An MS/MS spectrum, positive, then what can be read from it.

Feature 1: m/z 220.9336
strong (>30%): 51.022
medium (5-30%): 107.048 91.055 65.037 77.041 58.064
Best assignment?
Tentative formulas, best first: C7H7BrClO+ (77% of fragment height). RT = 19 s

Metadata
Sample origin: Antarctic bacteria
Mass spectrometer: Agilent QTOF
Data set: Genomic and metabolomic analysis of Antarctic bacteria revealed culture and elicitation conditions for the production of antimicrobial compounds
